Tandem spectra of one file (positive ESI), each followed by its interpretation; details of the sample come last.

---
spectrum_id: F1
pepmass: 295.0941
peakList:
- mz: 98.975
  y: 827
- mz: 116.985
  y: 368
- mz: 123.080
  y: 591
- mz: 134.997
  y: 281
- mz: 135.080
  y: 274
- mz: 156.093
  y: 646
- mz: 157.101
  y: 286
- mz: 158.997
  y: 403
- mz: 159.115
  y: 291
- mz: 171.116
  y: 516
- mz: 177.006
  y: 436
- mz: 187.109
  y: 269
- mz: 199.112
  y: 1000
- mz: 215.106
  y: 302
Fragments with one fitting formula: 171.116 C13H15+, 157.101 C12H13+, 135.080 C9H11O+, 123.080 C8H11O+. Formula: undetermined. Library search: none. Retention 1.9 min.

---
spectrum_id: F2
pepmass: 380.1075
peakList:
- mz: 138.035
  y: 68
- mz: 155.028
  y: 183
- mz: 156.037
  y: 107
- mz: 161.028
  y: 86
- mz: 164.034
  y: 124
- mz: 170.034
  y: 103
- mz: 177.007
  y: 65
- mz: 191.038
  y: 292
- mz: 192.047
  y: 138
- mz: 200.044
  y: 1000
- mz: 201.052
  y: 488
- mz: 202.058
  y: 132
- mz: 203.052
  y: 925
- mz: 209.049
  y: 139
Mass differences fit C6H12O6 to 200.044. Formula: undetermined. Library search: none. Retention 5.6 min.

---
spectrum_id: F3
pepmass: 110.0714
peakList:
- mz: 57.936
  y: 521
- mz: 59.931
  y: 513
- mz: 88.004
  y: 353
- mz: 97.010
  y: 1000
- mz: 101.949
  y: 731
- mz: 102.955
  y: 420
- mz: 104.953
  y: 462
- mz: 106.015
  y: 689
Best ion formula, uncertain: C5H8N3+. This spectrum alone may not be enough to confirm it. Some main peaks are unassigned, so the spectrum may be mixed. Retention 12.2 min.

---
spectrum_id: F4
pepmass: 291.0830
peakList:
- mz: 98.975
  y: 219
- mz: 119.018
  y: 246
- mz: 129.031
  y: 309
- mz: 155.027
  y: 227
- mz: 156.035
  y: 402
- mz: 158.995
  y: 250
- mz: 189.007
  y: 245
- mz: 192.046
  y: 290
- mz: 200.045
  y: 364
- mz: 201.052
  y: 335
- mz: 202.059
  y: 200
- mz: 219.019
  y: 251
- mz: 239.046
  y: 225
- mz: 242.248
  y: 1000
Mass differences fit C6H10O5 to 129.031. Formula: undetermined. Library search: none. Retention 5.3 min.

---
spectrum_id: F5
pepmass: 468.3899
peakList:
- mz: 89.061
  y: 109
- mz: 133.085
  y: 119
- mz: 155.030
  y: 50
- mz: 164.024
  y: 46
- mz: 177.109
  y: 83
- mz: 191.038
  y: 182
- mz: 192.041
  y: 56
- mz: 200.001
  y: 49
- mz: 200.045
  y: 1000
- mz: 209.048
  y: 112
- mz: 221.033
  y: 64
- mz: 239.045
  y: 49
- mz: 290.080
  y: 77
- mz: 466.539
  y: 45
Best ion formula, uncertain: C24H54NO7+. This spectrum alone may not be enough to confirm it. Some main peaks are unassigned, so the spectrum may be mixed. Retention 7.3 min.

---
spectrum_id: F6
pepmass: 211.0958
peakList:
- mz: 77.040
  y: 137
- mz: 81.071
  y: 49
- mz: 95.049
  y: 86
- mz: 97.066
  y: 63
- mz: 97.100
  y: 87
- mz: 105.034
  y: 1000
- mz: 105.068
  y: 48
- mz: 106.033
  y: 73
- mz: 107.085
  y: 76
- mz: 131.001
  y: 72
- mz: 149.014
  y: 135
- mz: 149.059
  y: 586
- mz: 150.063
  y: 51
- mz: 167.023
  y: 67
Best ion formula, uncertain: C11H15O4+. This spectrum alone may not be enough to confirm it. Estimated probability 0.63. Retention 3.7 min.
Peak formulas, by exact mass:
95.049 C6H7O+
105.034 C7H5O+
107.085 C8H11+
149.059 C9H9O2+ (C2H6O2 lost)
Ranked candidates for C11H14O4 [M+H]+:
40% 2-(2-Hydroxyethoxy)ethyl benzoate, O=C(OCCOCCO)c1ccccc1
60% other

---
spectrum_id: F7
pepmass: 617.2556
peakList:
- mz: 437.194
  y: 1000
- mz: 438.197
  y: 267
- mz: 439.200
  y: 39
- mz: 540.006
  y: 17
Ion C30H42NaO12+, likely [M+Na]+ of C30H42O12; structure open. Estimated probability 0.73. Retention 5.8 min.
Peak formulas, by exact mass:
437.194 C24H30NaO6+

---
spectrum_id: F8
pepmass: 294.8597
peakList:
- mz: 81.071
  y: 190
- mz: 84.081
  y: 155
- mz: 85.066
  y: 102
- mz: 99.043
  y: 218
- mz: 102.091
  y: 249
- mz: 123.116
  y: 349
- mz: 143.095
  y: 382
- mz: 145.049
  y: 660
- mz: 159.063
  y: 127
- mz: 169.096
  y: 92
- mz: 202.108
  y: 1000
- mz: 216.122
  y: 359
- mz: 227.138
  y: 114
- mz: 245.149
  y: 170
Fragments with one fitting formula: 84.081 C5H10N+. Commonly read as 84.081 (lysine or pipecolate immonium), though other structures fit. Formula: undetermined. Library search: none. Retention 3.1 min.

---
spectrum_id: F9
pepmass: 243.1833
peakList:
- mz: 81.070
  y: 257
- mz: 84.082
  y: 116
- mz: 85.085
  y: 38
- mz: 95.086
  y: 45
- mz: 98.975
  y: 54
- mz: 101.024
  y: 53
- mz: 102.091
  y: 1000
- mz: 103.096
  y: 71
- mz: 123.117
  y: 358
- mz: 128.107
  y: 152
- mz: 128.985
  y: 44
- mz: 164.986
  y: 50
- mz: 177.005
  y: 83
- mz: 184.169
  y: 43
Fragments with one fitting formula: 128.107 C7H14NO+, 123.117 C9H15+, 102.091 C5H12NO+, 81.070 C6H9+. Formula: undetermined. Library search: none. Retention 1.8 min.

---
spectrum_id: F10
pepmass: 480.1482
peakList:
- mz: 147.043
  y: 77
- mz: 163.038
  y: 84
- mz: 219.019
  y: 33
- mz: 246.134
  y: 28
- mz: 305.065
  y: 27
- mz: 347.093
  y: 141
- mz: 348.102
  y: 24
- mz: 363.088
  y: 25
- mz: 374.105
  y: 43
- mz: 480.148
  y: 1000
Likely amygdalin, N#CC(OC1OC(COC2OC(CO)C(O)C(O)C2O)C(O)C(O)C1O)c1ccccc1 or a close isomer (C20H27NO11, [M+Na]+). A better scan would help confirm this. Estimated probability 0.80. Retention 2.3 min.
Peak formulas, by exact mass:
147.043 C9H7O2+
163.038 C9H7O3+
305.065 C15H13O7+
347.093 C12H20NaO10+
363.088 C12H20NaO11+
374.105 C13H21NNaO10+
480.148 C20H27NNaO11+ (precursor)
Ranked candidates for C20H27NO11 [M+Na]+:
34% amygdalin, N#CC(OC1OC(COC2OC(CO)C(O)C(O)C2O)C(O)C(O)C1O)c1ccccc1
66% other

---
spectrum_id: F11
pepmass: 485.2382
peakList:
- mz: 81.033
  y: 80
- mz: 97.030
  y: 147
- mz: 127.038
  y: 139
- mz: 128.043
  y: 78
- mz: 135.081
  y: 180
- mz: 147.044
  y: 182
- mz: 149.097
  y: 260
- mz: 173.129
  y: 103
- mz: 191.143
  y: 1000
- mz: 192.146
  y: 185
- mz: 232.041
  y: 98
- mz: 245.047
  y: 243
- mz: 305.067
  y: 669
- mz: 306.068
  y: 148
Best ion formula, uncertain: C24H37O10+. Retention 2.5 min.

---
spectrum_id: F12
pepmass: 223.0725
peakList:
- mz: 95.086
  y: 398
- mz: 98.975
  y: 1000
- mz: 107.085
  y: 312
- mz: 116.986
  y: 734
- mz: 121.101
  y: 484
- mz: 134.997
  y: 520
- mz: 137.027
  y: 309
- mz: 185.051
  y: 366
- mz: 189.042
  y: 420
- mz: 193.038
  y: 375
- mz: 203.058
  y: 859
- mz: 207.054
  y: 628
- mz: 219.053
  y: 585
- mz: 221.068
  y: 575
Fragments with one fitting formula: 95.086 C7H11+. Formula: undetermined. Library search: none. Retention 3.3 min.

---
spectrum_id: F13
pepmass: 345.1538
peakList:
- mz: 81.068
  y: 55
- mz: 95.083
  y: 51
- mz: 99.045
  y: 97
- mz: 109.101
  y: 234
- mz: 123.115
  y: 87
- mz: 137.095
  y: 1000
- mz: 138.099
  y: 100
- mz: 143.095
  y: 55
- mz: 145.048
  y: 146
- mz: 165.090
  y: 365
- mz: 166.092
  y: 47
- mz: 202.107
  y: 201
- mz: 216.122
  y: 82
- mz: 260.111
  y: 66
Best ion formula, uncertain: C16H25O8+. Estimated probability 0.89. Retention 3.3 min.
Peak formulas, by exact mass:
99.045 C5H7O2+
109.101 C8H13+
137.095 C9H13O+
165.090 C10H13O2+

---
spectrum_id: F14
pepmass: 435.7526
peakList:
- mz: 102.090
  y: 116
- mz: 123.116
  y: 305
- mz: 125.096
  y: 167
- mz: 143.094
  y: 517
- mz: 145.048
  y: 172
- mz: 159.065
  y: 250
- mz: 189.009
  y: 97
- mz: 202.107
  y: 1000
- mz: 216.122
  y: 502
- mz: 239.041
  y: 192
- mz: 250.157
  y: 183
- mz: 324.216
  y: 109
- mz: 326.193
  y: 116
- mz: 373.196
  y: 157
Fragments with one fitting formula: 125.096 C8H13O+, 123.116 C9H15+. Formula: undetermined. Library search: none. Retention 4.1 min.

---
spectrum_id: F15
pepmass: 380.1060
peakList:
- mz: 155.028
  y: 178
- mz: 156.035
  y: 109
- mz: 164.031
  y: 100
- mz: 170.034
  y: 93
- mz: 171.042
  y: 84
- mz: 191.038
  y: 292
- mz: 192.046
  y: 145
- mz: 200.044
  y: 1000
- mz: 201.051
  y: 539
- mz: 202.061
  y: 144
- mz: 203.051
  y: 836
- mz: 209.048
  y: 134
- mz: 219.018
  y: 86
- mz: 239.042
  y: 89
Mass differences fit C6H12O6 to 200.044. Formula: undetermined. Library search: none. Retention 4.4 min.

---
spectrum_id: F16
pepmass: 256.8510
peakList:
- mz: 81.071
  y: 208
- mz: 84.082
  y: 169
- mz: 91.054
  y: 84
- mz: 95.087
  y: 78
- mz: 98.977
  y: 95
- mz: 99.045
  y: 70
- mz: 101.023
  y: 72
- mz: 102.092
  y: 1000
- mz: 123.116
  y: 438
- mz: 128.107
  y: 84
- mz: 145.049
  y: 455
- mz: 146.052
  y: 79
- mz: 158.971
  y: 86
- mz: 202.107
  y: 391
Formula: undetermined. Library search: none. Retention 2.8 min.

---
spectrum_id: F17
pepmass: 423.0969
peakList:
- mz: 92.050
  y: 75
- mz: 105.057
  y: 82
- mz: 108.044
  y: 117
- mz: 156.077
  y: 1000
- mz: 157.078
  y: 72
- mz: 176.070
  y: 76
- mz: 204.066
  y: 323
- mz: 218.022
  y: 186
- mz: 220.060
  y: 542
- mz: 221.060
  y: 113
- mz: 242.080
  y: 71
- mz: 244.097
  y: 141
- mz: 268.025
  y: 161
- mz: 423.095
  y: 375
Fragments with one fitting formula: 92.050 C6H6N+. Tentative formulas, best first: C17H19N4O7S+ 0.31. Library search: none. Retention 4.0 min.

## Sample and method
Source given for the study: food metagenome
Instrument: maXis
Latitude and longitude as deposited: 33.07 N, 116.59 W
Time: day 2 of fermentation
Method: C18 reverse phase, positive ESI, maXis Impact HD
Material: supernatant from fermenting juice
Strain: apple variety Fuji
Extract: methanol
Data set: GFOP - Food - Plate1-26;28
Repository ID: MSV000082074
